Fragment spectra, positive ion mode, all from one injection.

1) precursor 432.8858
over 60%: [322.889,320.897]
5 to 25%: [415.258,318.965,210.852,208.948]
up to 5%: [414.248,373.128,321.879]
Likely inorganic or metal-containing ion. Retention 79.8 min.

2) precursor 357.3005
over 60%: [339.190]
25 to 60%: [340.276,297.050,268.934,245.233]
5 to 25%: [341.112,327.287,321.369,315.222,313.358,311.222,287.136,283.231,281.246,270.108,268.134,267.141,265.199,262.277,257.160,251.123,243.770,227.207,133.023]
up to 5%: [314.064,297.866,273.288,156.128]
Best ion formula, uncertain: C21H41O4+. A better scan would help confirm this. Retention 79.8 min.

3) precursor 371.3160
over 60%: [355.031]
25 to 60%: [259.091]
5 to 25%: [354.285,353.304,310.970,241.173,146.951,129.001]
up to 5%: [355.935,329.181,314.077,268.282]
Best ion formula, uncertain: C22H43O4+. Much of the strong signal is not assigned to this ion. Retention 79.9 min.

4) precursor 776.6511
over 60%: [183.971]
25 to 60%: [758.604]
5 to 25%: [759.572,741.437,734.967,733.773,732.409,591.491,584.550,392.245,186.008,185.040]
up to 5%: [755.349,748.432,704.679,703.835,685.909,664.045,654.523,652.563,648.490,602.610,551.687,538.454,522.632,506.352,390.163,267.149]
Best ion formula, uncertain: C44H91NO7P+. A better scan would help confirm this. Retention 79.9 min.

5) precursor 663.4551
over 60%: [551.328 [C34H48O4P+ (loss of C8H16)],495.266 [C30H40O4P+ (loss of C12H24)]]
5 to 25%: [607.390 [C38H56O4P+ (loss of C4H8)],439.203 [C26H32O4P+]]
Likely Tris(2,4-di-tert-butylphenyl)phosphate, CC(C)(C)c1ccc(OP(=O)(Oc2ccc(C(C)(C)C)cc2C(C)(C)C)Oc2ccc(C(C)(C)C)cc2C(C)(C)C)c(C(C)(C)C)c1 (C42H63O4P, [M+H]+). Class: Organic phosphoric acids and derivatives. Retention 79.9 min.
Ranked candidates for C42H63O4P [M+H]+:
Tris(2,4-di-tert-butylphenyl)phosphate, CC(C)(C)c1ccc(OP(=O)(Oc2ccc(C(C)(C)C)cc2C(C)(C)C)Oc2ccc(C(C)(C)C)cc2C(C)(C)C)c(C(C)(C)C)c1 0.80
tris(3,5-ditert-butylphenyl) phosphate, CC(C)(C)c1cc(OP(=O)(Oc2cc(C(C)(C)C)cc(C(C)(C)C)c2)Oc2cc(C(C)(C)C)cc(C(C)(C)C)c2)cc(C(C)(C)C)c1 0.04
something else 0.16

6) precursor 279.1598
over 60%: [149.023 [C8H5O3+ (loss of C8H18O)]]
25 to 60%: [261.218,219.040]
5 to 25%: [262.181,261.162,224.980,223.977,222.975,218.908,207.968,205.123 [C13H17O2+ (loss of C3H6O2)],201.047,191.107 [C12H15O2+ (loss of C4H8O2)],175.148 [C13H19+ (loss of C3H4O4)],173.132 [C13H17+ (loss of C3H6O4)],159.118,151.112 [C10H15O+ (loss of C6H8O3)],137.133 [C10H17+ (loss of C6H6O4)],137.096 [C9H13O+ (loss of C7H10O3)],135.117 [C10H15+ (loss of C6H8O4)],135.079,123.117 [C9H15+ (loss of C7H8O4)],123.081 [C8H11O+ (loss of C8H12O3)],121.101 [C9H13+ (loss of C7H10O4)],119.085 [C9H11+ (loss of C7H12O4)],109.101 [C8H13+ (loss of C8H10O4)],107.086 [C8H11+ (loss of C8H12O4)],95.086 [C7H11+ (loss of C9H12O4)]]
Likely formula C16H22O4 ([M+H]+, ion C16H23O4+). Class: Benzene and substituted derivatives. Retention 80.1 min.
Ranked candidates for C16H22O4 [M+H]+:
Dibutyl phthalate, CCCCOC(=O)c1ccccc1C(=O)OCCCC 0.07
Octyl hydrogen phthalate, CCCCCCCCOC(=O)c1ccccc1C(=O)O 0.03
something else 0.90

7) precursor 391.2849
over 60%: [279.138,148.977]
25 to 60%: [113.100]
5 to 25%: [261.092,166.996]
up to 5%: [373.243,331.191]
Best ion formula, uncertain: C24H39O4+. A better scan would help confirm this. Much of the strong signal is not assigned to this ion. Retention 80.2 min.

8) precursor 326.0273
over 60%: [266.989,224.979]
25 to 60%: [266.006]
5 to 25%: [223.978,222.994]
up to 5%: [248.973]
Likely inorganic or metal-containing ion. A better scan would help confirm this. Retention 80.3 min.

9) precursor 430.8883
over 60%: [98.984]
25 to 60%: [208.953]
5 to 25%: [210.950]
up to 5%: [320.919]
Likely inorganic or metal-containing ion. Retention 80.3 min.

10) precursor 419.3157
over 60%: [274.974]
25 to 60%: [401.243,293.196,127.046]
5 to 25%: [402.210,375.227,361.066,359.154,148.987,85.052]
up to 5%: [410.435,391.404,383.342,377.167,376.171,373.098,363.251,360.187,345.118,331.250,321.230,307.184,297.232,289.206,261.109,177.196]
Ion formula C26H43O4+; adduct and structure open. A better scan would help confirm this. Much of the strong signal is not assigned to this ion. Retention 80.4 min.

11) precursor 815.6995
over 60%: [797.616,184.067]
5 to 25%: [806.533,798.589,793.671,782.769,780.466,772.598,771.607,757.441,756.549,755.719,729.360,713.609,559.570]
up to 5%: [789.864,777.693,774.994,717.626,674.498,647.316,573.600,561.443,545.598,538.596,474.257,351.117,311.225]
Best ion formula, uncertain: C47H96N2O6P+. A better scan would help confirm this. Retention 80.4 min.

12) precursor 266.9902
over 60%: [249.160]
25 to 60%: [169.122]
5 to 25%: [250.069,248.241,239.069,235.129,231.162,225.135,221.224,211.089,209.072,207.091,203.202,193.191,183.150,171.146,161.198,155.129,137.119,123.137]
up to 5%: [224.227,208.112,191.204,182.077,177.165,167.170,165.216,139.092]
Likely inorganic or metal-containing ion. A better scan would help confirm this. Retention 80.5 min.

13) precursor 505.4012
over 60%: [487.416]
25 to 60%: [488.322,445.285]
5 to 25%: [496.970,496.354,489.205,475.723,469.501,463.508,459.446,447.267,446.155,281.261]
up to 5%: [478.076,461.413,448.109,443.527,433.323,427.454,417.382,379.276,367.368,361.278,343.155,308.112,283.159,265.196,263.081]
Best ion formula, uncertain: C30H53N2O4+. A better scan would help confirm this. Much of the strong signal is not assigned to this ion. Retention 80.5 min.

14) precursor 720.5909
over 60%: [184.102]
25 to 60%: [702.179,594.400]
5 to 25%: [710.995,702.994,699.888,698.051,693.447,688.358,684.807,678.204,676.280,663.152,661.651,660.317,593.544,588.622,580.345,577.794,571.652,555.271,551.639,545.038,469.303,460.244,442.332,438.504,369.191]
Best ion formula, uncertain: C40H83NO7P+. Retention 80.6 min.

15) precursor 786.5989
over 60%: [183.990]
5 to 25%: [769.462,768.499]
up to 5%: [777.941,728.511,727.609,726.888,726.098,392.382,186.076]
Best ion formula, uncertain: C44H85NO8P+. A better scan would help confirm this. Retention 80.6 min.

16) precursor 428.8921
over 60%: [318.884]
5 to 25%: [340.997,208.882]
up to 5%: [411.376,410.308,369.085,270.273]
Ion formula C9H16Cl6O4P+; adduct and structure open. A better scan would help confirm this. Retention 80.8 min.

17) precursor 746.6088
over 60%: [184.016 [C7H7NO3P+]]
5 to 25%: [727.911,703.619,605.640,547.363]
up to 5%: [729.778,728.720,704.709,688.432,686.996,686.173,683.716,623.708,185.055]
Best ion formula, uncertain: C42H85NO7P+. A better scan would help confirm this. Retention 80.9 min.

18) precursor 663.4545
over 60%: [551.328 [C34H48O4P+ (loss of C8H16)],495.266 [C30H40O4P+ (loss of C12H24)]]
5 to 25%: [607.391 [C38H56O4P+ (loss of C4H8)],439.203 [C26H32O4P+]]
Likely Tris(2,4-di-tert-butylphenyl)phosphate, CC(C)(C)c1ccc(OP(=O)(Oc2ccc(C(C)(C)C)cc2C(C)(C)C)Oc2ccc(C(C)(C)C)cc2C(C)(C)C)c(C(C)(C)C)c1 (C42H63O4P, [M+H]+). Class: Organic phosphoric acids and derivatives. Retention 81.0 min.
Ranked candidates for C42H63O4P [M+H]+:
Tris(2,4-di-tert-butylphenyl)phosphate, CC(C)(C)c1ccc(OP(=O)(Oc2ccc(C(C)(C)C)cc2C(C)(C)C)Oc2ccc(C(C)(C)C)cc2C(C)(C)C)c(C(C)(C)C)c1 0.80
tris(3,5-ditert-butylphenyl) phosphate, CC(C)(C)c1cc(OP(=O)(Oc2cc(C(C)(C)C)cc(C(C)(C)C)c2)Oc2cc(C(C)(C)C)cc(C(C)(C)C)c2)cc(C(C)(C)C)c1 0.04
something else 0.16

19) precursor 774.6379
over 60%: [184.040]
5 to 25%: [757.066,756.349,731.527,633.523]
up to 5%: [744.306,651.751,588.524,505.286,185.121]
Best ion formula, uncertain: C44H89NO7P+. Retention 81.0 min.

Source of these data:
Sample origin: Homo sapiens
Instrument: LTQ Orbitrap Velos
Preparation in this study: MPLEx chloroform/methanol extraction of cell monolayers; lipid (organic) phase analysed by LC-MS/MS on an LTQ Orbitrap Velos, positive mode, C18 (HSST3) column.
Sample: method: lipidomics LC-MS/MS, positive mode, C18 column, LTQ Orbitrap Velos; treatment: mock infection; material: cultured lung cells, lipid extract; extract: MPLEx chloroform/methanol, organic phase (lipids); time: 24 h; strain: Calu-3
Study: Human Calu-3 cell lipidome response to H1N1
